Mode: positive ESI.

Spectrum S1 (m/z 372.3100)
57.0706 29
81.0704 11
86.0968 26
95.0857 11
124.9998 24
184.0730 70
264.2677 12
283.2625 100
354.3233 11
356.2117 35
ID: By mass alone: 95.0857 C7H11+, 86.0968 C5H12N+, 81.0704 C6H9+, 57.0706 C4H9+. Retention time: 515 s.

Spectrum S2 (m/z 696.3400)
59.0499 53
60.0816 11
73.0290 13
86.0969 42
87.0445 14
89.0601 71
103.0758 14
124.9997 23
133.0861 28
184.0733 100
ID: By mass alone: 89.0601 C4H9O2+, 87.0445 C4H7O2+, 86.0969 C5H12N+, 73.0290 C3H5O2+, 60.0816 C3H10N+, 59.0499 C3H7O+. Retention time: 515 s.

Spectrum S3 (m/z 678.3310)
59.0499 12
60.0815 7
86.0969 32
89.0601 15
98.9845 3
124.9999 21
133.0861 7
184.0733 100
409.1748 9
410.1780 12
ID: By mass alone: 89.0601 C4H9O2+, 86.0969 C5H12N+, 60.0815 C3H10N+, 59.0499 C3H7O+. Retention time: 515 s.

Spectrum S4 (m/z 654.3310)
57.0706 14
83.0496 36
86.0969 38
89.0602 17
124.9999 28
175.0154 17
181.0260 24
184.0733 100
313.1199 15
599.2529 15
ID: Best ion formula, uncertain: C33H54NO8P2+. A better scan would help confirm this. Confidence 0.79. Retention time: 515 s.
Fragment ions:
57.0706 C4H9+
83.0496 C5H7O+
124.9999 C2H6O4P+
175.0154 C6H8O4P+
181.0260 C5H10O5P+
184.0733 C5H15NO4P+
313.1199 C15H22O5P+

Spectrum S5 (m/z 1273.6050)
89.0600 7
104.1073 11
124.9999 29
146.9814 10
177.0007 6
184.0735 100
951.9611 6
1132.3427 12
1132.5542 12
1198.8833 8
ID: By mass alone: 104.1073 C5H14NO+, 89.0600 C4H9O2+. Retention time: 515 s.

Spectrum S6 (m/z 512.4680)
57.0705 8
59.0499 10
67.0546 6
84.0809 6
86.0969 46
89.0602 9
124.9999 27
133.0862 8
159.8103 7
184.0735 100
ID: By mass alone: 89.0602 C4H9O2+, 86.0969 C5H12N+, 84.0809 C5H10N+, 67.0546 C5H7+, 59.0499 C3H7O+, 57.0705 C4H9+. Retention time: 515 s.

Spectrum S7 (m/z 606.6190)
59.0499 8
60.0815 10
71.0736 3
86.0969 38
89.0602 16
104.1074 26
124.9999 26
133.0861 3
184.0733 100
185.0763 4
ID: By mass alone: 104.1074 C5H14NO+, 89.0602 C4H9O2+, 86.0969 C5H12N+, 60.0815 C3H10N+, 59.0499 C3H7O+. Retention time: 515 s.

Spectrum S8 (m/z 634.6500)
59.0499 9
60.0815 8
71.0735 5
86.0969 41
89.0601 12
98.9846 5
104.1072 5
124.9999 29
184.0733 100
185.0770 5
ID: By mass alone: 104.1072 C5H14NO+, 89.0601 C4H9O2+, 86.0969 C5H12N+, 60.0815 C3H10N+, 59.0499 C3H7O+. Retention time: 516 s.

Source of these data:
Source: Papio
Mass spectrometer: Q Exactive
Preparation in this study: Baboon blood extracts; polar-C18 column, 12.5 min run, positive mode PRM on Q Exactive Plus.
Material: blood
Method: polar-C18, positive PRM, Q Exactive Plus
Dataset: Massive UTEP BB Pos PRM 04192019
